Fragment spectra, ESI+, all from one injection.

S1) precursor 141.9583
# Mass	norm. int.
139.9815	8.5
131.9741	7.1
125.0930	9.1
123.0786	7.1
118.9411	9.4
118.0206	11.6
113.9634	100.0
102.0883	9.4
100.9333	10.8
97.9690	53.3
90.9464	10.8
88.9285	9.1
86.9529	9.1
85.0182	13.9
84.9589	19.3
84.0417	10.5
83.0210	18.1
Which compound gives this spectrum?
Likely inorganic or metal-containing ion. Estimated probability 0.80. Retention 120 s.

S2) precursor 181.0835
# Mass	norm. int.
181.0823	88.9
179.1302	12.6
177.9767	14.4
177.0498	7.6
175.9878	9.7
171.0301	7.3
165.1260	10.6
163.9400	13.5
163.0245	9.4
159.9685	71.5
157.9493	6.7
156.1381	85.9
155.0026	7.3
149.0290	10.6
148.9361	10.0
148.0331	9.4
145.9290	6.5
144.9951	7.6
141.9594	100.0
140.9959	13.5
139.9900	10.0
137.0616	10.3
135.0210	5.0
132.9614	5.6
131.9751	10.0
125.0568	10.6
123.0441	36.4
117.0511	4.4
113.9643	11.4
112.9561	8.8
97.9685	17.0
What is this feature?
Likely inorganic or metal-containing ion. A better scan would help confirm this. Estimated probability 0.78. Retention 131 s.

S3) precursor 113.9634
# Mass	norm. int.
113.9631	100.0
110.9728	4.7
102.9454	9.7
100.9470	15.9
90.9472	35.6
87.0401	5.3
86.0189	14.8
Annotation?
Likely inorganic or metal-containing ion. Estimated probability 0.65. Retention 138 s.

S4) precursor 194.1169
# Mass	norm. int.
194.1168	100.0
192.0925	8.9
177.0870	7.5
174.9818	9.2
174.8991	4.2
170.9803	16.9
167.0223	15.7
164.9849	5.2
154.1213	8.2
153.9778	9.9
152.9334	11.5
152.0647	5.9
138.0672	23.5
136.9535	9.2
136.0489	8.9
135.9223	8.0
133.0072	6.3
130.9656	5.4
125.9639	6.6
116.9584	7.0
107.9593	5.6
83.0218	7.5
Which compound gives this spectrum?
Tentative composition C11H16NO2+. A better scan would help confirm this. Retention 139 s.

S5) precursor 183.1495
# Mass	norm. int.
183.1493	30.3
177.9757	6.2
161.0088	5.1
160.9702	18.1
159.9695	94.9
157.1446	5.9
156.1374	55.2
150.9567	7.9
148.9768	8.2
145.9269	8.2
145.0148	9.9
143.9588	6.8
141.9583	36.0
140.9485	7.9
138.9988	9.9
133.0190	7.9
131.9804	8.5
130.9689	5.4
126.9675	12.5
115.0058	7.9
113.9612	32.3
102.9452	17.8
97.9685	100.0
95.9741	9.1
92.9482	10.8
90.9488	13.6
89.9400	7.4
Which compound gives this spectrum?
Likely inorganic or metal-containing ion. Estimated probability 0.80. Retention 146 s.

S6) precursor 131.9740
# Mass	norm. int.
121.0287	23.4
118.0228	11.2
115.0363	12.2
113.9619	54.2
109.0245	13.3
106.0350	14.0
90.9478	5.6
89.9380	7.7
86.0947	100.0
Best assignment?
Reads as iron adduct ion (FeC2H6NO2+). Estimated probability 0.95. Retention 148 s.

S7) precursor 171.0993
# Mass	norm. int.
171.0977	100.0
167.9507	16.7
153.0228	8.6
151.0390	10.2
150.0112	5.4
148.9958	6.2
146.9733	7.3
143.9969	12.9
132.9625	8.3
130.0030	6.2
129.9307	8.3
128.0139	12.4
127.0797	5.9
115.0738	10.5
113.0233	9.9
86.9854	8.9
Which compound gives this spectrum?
Tentative composition C7H16NaO3+. Another ion of the same compound would help confirm this. Retention 151 s.

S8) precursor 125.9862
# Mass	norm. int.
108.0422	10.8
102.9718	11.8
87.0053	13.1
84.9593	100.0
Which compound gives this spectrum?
Likely inorganic or metal-containing ion. Estimated probability 0.65. Retention 154 s.

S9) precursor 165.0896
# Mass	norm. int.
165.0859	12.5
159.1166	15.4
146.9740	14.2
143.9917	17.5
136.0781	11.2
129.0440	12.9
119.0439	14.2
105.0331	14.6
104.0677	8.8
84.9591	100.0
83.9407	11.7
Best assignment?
No confident match or formula. Retention 175 s.

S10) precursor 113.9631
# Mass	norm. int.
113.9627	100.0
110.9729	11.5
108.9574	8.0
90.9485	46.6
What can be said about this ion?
Likely inorganic or metal-containing ion. A better scan would help confirm this. Estimated probability 0.78. Retention 178 s.

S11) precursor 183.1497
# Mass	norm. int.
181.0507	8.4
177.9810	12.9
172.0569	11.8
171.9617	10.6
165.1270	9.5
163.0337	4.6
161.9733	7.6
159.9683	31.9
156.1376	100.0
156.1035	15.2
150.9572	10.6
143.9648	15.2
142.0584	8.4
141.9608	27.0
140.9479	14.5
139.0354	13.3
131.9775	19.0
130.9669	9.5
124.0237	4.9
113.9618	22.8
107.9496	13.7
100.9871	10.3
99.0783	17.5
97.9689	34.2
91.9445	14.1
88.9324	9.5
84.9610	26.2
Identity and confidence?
Composition C10H19N2O+; not identified further. A better scan would help confirm this. Much of the strong signal is not assigned to this ion. Retention 181 s.

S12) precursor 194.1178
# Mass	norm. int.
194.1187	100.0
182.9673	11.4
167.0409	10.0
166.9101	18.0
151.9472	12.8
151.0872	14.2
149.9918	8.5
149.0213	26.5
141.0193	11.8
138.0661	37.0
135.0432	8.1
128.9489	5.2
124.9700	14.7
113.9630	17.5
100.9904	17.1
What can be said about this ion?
Tentative composition C11H16NO2+. Retention 185 s.

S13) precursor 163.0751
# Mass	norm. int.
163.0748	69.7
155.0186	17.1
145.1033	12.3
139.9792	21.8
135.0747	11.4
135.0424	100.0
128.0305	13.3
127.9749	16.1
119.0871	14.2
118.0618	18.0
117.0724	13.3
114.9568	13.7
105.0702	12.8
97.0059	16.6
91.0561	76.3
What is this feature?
Tentative composition C10H11O2+. Another ion of the same compound would help confirm this. Much of the strong signal is not assigned to this ion. Retention 196 s.

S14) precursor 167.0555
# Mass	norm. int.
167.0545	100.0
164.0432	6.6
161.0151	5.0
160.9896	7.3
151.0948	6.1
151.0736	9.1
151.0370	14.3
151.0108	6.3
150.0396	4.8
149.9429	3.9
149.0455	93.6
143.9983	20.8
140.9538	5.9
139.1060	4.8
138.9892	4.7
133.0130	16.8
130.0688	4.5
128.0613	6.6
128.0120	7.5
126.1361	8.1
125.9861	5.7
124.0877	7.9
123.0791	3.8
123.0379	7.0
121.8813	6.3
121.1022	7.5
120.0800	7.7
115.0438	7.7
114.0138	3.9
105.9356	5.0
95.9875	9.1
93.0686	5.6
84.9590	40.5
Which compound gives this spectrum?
Tentative composition C5H11O6+. Possibly formed in the source. Retention 197 s.

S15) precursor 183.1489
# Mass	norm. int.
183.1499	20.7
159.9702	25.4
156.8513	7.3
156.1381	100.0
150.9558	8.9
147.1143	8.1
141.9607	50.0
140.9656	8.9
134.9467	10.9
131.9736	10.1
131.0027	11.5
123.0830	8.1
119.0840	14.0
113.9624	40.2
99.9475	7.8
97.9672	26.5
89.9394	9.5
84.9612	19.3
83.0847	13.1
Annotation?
C10H19N2O+; most likely C10H18N2O as [M+H]+. No structure assigned. Much of the strong signal is not assigned to this ion. Retention 216 s.

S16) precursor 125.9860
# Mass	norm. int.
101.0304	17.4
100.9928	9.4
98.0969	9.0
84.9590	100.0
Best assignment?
Likely inorganic or metal-containing ion. A better scan would help confirm this. Estimated probability 0.60. Retention 221 s.

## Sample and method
Acquired on: maXis 4G
Run type: blank
Title: Nobel twin study blood plasma
